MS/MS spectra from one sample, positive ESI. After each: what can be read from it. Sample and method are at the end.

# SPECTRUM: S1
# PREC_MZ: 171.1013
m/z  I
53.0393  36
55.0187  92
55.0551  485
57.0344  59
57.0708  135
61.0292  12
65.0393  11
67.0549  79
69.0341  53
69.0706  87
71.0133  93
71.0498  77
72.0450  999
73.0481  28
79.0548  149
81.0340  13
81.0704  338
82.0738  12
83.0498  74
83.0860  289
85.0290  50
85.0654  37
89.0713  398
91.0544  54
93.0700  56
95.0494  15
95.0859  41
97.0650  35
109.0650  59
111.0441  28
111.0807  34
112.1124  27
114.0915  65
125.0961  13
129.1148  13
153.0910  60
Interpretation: Composition C9H15O3+; not identified further. Much of the strong signal is not assigned to this ion. The spectrum may be mixed. Observed at 7.0 min. Energy setting: 55.

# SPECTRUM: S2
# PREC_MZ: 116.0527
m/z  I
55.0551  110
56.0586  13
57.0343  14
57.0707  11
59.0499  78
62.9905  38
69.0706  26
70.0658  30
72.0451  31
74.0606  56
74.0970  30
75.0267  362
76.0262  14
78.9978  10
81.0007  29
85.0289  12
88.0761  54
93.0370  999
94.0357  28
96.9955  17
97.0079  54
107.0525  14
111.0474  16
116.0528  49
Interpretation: Likely aluminium adduct ion: AlC3H9N2O+. (p = 0.74). Observed at 7.0 min. Energy setting: 55.

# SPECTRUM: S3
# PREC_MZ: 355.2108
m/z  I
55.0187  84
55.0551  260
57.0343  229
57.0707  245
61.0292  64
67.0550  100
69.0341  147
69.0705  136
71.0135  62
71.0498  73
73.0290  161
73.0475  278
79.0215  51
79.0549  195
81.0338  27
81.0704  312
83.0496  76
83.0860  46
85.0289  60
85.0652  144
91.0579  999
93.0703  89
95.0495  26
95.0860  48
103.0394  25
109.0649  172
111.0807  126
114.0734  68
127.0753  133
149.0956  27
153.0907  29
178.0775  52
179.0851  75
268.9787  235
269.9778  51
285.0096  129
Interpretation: Tentative composition C19H31O6+. (p = 0.59). Observed at 7.0 min. Energy setting: 55.
Peaks:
55.0187 C3H3O+
55.0551 C4H7+
57.0343 C3H5O+
57.0707 C4H9+
61.0292 C2H5O2+
67.0550 C5H7+
69.0341 C4H5O+
69.0705 C5H9+
71.0135 C3H3O2+
71.0498 C4H7O+
73.0290 C3H5O2+
79.0549 C6H7+
81.0704 C6H9+
83.0496 C5H7O+
83.0860 C6H11+
85.0289 C4H5O2+
85.0652 C5H9O+
93.0703 C7H9+
95.0860 C7H11+
109.0649 C7H9O+
111.0807 C7H11O+
127.0753 C7H11O2+
179.0851 C14H11+

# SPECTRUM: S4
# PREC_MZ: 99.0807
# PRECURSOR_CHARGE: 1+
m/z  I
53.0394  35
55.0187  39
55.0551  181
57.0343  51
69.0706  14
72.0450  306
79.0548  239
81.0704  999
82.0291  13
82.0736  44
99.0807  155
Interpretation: Likely formula C6H10O ([M+H]+, ion C6H11O+). (p = 0.79). Observed at 7.2 min. Energy setting: 55.
Candidates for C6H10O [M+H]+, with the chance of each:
Cyclohexanone, O=C1CCCCC1, p=0.25
3-methylcyclopentanone, CC1CCC(=O)C1, p=0.08
4-hexen-3-one, CC=CC(=O)CC, p=0.07
not listed, p=0.60
Peaks:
55.0551 C4H7+ (loss of C2H4O)
57.0343 C3H5O+ (loss of C3H6)
81.0704 C6H9+ (loss of H2O)
99.0807 C6H11O+ precursor

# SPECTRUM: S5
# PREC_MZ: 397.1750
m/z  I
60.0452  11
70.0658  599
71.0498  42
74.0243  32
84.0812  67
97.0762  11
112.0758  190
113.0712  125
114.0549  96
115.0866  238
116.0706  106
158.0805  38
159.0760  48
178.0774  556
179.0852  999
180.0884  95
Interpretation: [M+H]+ of C22H24N2O5; a weak lead is CC(=O)NCCCC(NC(=O)OCC1c2ccccc2-c2ccccc21)C(=O)O or something close to it. (p = 0.51). Observed at 7.2 min. Energy setting: 55.
Candidates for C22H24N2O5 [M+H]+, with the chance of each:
CC(=O)NCCCC(NC(=O)OCC1c2ccccc2-c2ccccc21)C(=O)O, p=0.14
CC(=O)NC(CCCNC(=O)OCC1c2ccccc2-c2ccccc21)C(=O)O (in silico), p=0.05
not listed, p=0.81
Peaks:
70.0658 C4H8N+
71.0498 C4H7O+
84.0812 C5H10N+
112.0758 C6H10NO+
113.0712 C5H9N2O+
114.0549 C5H8NO2+
115.0866 C5H11N2O+
116.0706 C5H10NO2+
159.0760 C6H11N2O3+
178.0774 C14H10+•
179.0852 C14H11+

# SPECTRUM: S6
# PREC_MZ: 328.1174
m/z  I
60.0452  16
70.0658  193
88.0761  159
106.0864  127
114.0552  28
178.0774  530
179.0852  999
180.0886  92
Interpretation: [M+H]+ of C18H17NO5; best candidate, uncertain: Fmoc-Ser-OH, O=C(NC(CO)C(=O)O)OCC1c2ccccc2-c2ccccc21. (p = 0.54) The spectrum may be mixed. Observed at 7.0 min. Energy setting: 55.
Candidates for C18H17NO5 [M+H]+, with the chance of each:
Fmoc-Ser-OH, O=C(NC(CO)C(=O)O)OCC1c2ccccc2-c2ccccc21, p=0.54
O=C(NCC(O)C(=O)O)OCC1c2ccccc2-c2ccccc21, p=0.05
not listed, p=0.41
Peaks:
70.0658 C4H8N+
88.0761 C4H10NO+
178.0774 C14H10+•
179.0852 C14H11+

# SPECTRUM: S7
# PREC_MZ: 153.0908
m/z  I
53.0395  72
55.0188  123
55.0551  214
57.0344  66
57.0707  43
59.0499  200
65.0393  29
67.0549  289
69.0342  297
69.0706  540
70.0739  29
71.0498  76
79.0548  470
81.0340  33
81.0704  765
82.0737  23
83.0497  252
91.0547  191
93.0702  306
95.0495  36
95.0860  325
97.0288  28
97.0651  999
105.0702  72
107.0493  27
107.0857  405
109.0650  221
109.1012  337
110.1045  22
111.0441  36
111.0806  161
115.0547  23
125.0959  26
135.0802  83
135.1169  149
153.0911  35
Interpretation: Likely formula C9H12O2 ([M+H]+, ion C9H13O2+). (p = 0.75) The spectrum may be mixed. Observed at 7.1 min. Energy setting: 55.
Peaks:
53.0395 C4H5+
55.0188 C3H3O+ (loss of C6H10O)
55.0551 C4H7+ (loss of C5H6O2)
57.0344 C3H5O+ (loss of C6H8O)
57.0707 C4H9+ (loss of C5H4O2)
59.0499 C3H7O+ (loss of C6H6O)
67.0549 C5H7+ (loss of C4H6O2)
69.0342 C4H5O+ (loss of C5H8O)
69.0706 C5H9+ (loss of C4H4O2)
71.0498 C4H7O+ (loss of C5H6O)
79.0548 C6H7+ (loss of C3H6O2)
81.0704 C6H9+ (loss of C3H4O2)
83.0497 C5H7O+ (loss of C4H6O)
91.0547 C7H7+ (loss of C2H6O2)
93.0702 C7H9+ (loss of C2H4O2)
95.0860 C7H11+ (loss of C2H2O2)
97.0651 C6H9O+ (loss of C3H4O)
105.0702 C8H9+ (loss of CH4O2)
107.0857 C8H11+ (loss of CH2O2)
109.0650 C7H9O+ (loss of C2H4O)
109.1012 C8H13+ (loss of CO2)
111.0806 C7H11O+ (loss of C2H2O)
135.0802 C9H11O+ (loss of H2O)
153.0911 C9H13O2+ precursor

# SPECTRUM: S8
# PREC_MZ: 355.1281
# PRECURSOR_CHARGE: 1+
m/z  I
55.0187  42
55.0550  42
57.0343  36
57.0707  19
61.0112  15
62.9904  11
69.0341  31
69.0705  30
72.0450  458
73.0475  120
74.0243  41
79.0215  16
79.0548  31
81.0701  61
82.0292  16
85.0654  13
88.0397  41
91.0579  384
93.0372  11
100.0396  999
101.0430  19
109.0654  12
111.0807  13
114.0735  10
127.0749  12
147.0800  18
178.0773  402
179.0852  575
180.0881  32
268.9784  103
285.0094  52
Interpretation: Small ions: 100.0396 C4H6NO2+, 81.0701 C6H9+. No confident formula. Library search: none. Observed at 7.1 min. Energy setting: 55.

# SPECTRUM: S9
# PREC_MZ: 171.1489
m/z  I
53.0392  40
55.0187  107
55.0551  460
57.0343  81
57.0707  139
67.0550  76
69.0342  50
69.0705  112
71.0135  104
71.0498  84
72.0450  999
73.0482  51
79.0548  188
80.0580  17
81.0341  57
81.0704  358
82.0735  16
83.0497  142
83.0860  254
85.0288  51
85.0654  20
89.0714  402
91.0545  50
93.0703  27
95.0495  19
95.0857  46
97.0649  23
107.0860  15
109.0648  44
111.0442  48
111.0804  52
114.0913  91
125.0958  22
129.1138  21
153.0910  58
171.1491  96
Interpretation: Likely formula C9H18N2O ([M+H]+, ion C9H19N2O+). (p = 0.82) The spectrum may be mixed. Observed at 7.0 min. Energy setting: 55.
Peaks:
53.0392 C4H5+
55.0187 C3H3O+
55.0551 C4H7+
57.0343 C3H5O+
57.0707 C4H9+
67.0550 C5H7+
69.0342 C4H5O+
69.0705 C5H9+
71.0498 C4H7O+
72.0450 C3H6NO+ (loss of C6H13N)
79.0548 C6H7+ (loss of C3H12N2O)
81.0341 C5H5O+ (loss of C4H14N2)
81.0704 C6H9+ (loss of C3H10N2O)
83.0497 C5H7O+ (loss of C4H12N2)
83.0860 C6H11+ (loss of C3H8N2O)
89.0714 C3H9N2O+ (loss of C6H10)
91.0545 C7H7+ (loss of C2H12N2O)
95.0857 C7H11+ (loss of C2H8N2O)
111.0804 C7H11O+ (loss of C2H8N2)
114.0913 C6H12NO+ (loss of C3H7N)
171.1491 C9H19N2O+ precursor

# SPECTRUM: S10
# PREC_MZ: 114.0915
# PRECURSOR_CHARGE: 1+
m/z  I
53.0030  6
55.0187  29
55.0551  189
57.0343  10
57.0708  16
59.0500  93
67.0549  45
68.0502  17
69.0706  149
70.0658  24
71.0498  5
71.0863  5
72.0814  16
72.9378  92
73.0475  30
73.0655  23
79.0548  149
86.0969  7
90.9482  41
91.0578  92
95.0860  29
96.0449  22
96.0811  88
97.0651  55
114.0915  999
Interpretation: Likely formula C6H11NO ([M+H]+, ion C6H12NO+). (p = 0.84). Observed at 7.1 min. Energy setting: 55.
Candidates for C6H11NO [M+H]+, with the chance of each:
Caprolactam, OC1=NCCCCC1, p=0.42
not listed, p=0.58
Peaks:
55.0187 C3H3O+ (loss of C3H9N)
55.0551 C4H7+ (loss of C2H5NO)
57.0343 C3H5O+ (loss of C3H7N)
57.0708 C4H9+ (loss of C2H3NO)
59.0500 C3H7O+ (loss of C3H5N)
67.0549 C5H7+ (loss of CH5NO)
68.0502 C4H6N+ (loss of C2H6O)
69.0706 C5H9+ (loss of CH3NO)
70.0658 C4H8N+ (loss of C2H4O)
72.0814 C4H10N+ (loss of C2H2O)
73.0655 C4H9O+ (loss of C2H3N)
79.0548 C6H7+ (loss of H2O + NH3)
96.0811 C6H10N+ (loss of H2O)
97.0651 C6H9O+ (loss of NH3)
114.0915 C6H12NO+ precursor

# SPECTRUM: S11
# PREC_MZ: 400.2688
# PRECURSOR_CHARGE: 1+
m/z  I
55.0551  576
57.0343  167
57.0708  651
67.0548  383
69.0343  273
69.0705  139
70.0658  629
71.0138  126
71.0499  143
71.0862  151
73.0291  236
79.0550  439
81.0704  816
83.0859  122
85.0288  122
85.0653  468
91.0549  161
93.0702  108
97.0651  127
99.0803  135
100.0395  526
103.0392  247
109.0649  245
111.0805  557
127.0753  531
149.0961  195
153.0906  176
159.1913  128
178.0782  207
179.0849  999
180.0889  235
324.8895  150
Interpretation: Tentative composition C21H38NO6+. (p = 0.70). Observed at 7.1 min. Energy setting: 55.
Peaks:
55.0551 C4H7+
57.0343 C3H5O+
57.0708 C4H9+
67.0548 C5H7+
69.0343 C4H5O+
69.0705 C5H9+
71.0138 C3H3O2+
71.0499 C4H7O+
71.0862 C5H11+
73.0291 C3H5O2+
79.0550 C6H7+
81.0704 C6H9+
83.0859 C6H11+
85.0288 C4H5O2+
85.0653 C5H9O+
91.0549 C7H7+
93.0702 C7H9+
97.0651 C6H9O+
99.0803 C6H11O+
103.0392 C4H7O3+
109.0649 C7H9O+
111.0805 C7H11O+
127.0753 C7H11O2+
149.0961 C10H13O+
153.0906 C9H13O2+
178.0782 C14H10+•
179.0849 C14H11+

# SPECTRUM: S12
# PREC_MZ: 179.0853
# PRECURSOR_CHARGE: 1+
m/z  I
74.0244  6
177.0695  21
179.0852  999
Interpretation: Composition C14H11+; not identified further. May be an in-source fragment. Observed at 7.1 min. Energy setting: 55.

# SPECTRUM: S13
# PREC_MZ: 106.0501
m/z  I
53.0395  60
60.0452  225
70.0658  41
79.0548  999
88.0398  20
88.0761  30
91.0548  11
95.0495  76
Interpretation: Composition C3H8NO3+; not identified further. Much of the strong signal is not assigned to this ion. Observed at 7.0 min. Energy setting: 55.

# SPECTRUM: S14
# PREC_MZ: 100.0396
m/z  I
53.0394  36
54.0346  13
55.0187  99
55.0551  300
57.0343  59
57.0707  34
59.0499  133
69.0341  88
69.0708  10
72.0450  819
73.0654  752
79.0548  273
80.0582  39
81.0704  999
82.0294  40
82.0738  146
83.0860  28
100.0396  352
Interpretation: Losses from the precursor: CO to 72.0450. No confident formula. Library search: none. Observed at 7.1 min. Energy setting: 55.

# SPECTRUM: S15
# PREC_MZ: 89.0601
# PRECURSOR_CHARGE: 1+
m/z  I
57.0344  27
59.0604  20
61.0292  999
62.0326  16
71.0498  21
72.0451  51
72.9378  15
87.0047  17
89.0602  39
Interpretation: Likely formula C4H8O2 ([M+H]+, ion C4H9O2+). (p = 0.76). Observed at 7.2 min. Energy setting: 55.
Candidates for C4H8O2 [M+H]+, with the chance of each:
Ethyl acetate, CCOC(C)=O, p=0.41
2-methoxy-3-methyloxirane, COC1OC1C, p=0.05
2-methyloxetan-2-ol, CC1(O)CCO1, p=0.04
not listed, p=0.50
Peaks:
61.0292 C2H5O2+ (loss of C2H4)
89.0602 C4H9O2+ precursor

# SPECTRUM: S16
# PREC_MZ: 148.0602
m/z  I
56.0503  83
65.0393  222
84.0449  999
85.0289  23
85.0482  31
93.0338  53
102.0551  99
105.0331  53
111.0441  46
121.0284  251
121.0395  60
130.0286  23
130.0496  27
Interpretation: Likely glutamic acid, NC(CCC(=O)O)C(=O)O (C5H9NO4, [M+H]+). (p = 0.88). Observed at 7.1 min. Energy setting: 55.
Candidates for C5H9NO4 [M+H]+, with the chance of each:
glutamic acid, NC(CCC(=O)O)C(=O)O, p=0.88
not listed, p=0.12
Peaks:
56.0503 C3H6N+ (loss of C2H4O4)
84.0449 C4H6NO+ (loss of CH2O2 + H2O)
102.0551 C4H8NO2+ (loss of CH2O2)

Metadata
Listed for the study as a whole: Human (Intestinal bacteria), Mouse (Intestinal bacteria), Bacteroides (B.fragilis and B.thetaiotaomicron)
Instrument: Thermo Q-Exactive HF
Study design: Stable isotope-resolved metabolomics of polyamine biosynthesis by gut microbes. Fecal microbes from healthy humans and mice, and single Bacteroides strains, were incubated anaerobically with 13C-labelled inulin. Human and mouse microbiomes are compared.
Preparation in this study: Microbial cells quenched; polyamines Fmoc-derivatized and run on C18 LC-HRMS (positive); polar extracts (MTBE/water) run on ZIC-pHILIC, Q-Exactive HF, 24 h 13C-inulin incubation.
Method: Fmoc-derivatization-LC-HRMS
Treatment: 13C-labelled inulin tracer
Time: 24 h
Material: microbial cells
Project: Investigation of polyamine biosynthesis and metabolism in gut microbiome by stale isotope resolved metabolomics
